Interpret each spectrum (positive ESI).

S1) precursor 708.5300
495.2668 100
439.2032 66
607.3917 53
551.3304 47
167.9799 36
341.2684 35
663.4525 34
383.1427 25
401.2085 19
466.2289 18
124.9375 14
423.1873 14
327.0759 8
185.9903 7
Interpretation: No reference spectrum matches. Ranked ion formulas (unconfirmed): C37H74NO11+, score 0.10. Observed at 318 s.

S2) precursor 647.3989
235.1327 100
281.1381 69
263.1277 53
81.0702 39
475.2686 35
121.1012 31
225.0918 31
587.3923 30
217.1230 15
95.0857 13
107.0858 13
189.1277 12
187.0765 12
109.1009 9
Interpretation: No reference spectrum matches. No formula scored well. Small ions: 121.1012 C9H13+, 95.0857 C7H11+, 81.0702 C6H9+. Observed at 356 s.

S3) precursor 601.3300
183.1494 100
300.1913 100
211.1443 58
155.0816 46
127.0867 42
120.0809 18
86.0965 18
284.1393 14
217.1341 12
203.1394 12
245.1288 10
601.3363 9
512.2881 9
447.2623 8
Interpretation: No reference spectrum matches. No formula scored well. Small ions: 155.0816 C7H11N2O2+, 127.0867 C6H11N2O+, 120.0809 C8H10N+. Observed at 161 s.

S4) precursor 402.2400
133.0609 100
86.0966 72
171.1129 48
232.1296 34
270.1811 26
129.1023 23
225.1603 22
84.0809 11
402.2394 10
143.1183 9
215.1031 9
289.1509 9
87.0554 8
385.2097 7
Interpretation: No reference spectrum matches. Ranked ion formulas (unconfirmed): C22H32N3O4+, score 0.72. Top candidate: [M+H]+ of C22H31N3O4. If C22H32N3O4+: assigned ions: 133.0609 C4H9N2O3+, 86.0966 C5H12N+. Observed at 56 s.

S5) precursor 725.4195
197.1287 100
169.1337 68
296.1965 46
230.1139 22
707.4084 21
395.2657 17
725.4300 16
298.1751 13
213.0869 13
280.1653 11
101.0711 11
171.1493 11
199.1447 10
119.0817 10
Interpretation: Main product ions: 197.1287 C10H17N2O2+, 169.1337 C9H17N2O+. C33H57N8O10+; most likely C33H56N8O10 as [M+H]+. No structure assigned. Likely class: Carboxylic acids and derivatives. Observed at 190 s.

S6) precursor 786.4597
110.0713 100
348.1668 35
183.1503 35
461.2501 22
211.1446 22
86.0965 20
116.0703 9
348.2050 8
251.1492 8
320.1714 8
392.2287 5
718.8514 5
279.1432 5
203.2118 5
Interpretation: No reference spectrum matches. No formula scored well. Small ions: 116.0703 C5H10NO2+, 110.0713 C5H8N3+, 86.0965 C5H12N+. Observed at 183 s.

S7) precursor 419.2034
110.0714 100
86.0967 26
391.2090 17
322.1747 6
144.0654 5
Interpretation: C17H28N6NaO5+; most likely C17H28N6O5 as [M+Na]+. No structure assigned. Likely class: Polypeptides. This ion alone may not settle the call. Observed at 47 s.

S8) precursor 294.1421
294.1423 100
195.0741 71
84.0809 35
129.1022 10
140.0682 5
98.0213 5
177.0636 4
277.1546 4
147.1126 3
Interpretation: Tentatively Gly-Pro-Val, CC(C)C(NC(=O)C1CCCN1C(=O)CN)C(=O)O or a related isomer (C12H21N3O4, [M+Na]+). Likely class: Polypeptides. This ion alone may not settle the call. Observed at 32 s.

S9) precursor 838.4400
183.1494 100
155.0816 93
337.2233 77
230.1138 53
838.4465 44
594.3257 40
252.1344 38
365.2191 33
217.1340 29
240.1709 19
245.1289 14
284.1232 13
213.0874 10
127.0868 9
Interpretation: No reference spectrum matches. No formula scored well. Small ions: 155.0816 C7H11N2O2+, 127.0868 C6H11N2O+. Observed at 158 s.

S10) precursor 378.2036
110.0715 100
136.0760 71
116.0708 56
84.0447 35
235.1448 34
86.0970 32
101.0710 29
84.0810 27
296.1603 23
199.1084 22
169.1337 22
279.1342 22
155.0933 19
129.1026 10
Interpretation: Tentatively Tyr-Val-Pro, CC(C)C(NC(=O)C(N)Cc1ccc(O)cc1)C(=O)N1CCCC1C(=O)O or a related isomer (C19H27N3O5, [M+H]+). Likely class: Carboxylic acids and derivatives. Observed at 91 s.
Ranked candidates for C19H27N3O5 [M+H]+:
Tyr-Val-Pro, CC(C)C(NC(=O)C(N)Cc1ccc(O)cc1)C(=O)N1CCCC1C(=O)O (10%)
Val-Tyr-Pro, CC(C)C(N)C(=O)NC(Cc1ccc(O)cc1)C(=O)N1CCCC1C(=O)O (9%)
something else (81%)

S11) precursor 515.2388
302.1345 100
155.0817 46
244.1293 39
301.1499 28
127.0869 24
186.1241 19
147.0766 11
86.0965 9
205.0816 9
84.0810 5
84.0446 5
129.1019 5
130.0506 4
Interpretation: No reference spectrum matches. No formula scored well. Small ions: 155.0817 C7H11N2O2+, 147.0766 C5H11N2O3+, 127.0869 C6H11N2O+. Observed at 46 s.

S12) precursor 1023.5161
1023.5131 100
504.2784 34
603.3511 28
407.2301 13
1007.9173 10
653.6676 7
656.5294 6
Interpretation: Tentatively CC(C)CC(NC(=O)C(NC(=O)C1CCCN1C(=O)C(CCC(=O)O)NC(=O)C(CCC(N)=O)NC(=O)C(N)Cc1ccc(O)cc1)C(C)C)C(=O)NCC(=O)N1CCCC1C(=O)NC(C(=O)O)C(C)C or a related isomer (C47H72N10O14, [M+Na]+). Likely class: Carboxylic acids and derivatives. This ion alone may not settle the call. Observed at 158 s.

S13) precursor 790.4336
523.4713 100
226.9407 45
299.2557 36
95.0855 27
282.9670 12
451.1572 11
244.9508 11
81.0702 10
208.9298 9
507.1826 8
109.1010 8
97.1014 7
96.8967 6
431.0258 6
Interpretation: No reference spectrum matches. No formula scored well. Small ions: 109.1010 C8H13+, 95.0855 C7H11+, 81.0702 C6H9+. Observed at 465 s.

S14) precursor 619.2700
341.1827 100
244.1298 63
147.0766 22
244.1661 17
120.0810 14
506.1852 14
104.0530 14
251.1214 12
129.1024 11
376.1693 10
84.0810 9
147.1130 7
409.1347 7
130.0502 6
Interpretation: C26H40N6NaO10+; most likely C26H40N6O10 as [M+Na]+. No structure assigned. This ion alone may not settle the call. Observed at 119 s.

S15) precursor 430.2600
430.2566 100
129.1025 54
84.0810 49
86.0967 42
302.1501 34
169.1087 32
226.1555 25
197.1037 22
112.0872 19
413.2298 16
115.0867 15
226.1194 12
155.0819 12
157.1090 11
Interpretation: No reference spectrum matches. No formula scored well. Small ions: 129.1025 C6H13N2O+, 86.0967 C5H12N+, 84.0810 C5H10N+. Observed at 121 s.

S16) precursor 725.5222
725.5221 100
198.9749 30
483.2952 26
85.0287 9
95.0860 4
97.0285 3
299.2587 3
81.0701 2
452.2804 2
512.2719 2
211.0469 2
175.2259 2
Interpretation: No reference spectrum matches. No formula scored well. Small ions: 97.0285 C5H5O2+, 95.0860 C7H11+, 85.0287 C4H5O2+. Observed at 416 s.

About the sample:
Source: Bacillus subtilis
Instrument: Q Exactive
Preparation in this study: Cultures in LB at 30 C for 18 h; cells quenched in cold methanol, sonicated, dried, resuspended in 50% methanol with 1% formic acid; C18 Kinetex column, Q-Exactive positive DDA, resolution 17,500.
Material: whole cells
Medium: LB
Study: Bacilus subtilis fungus interaction II
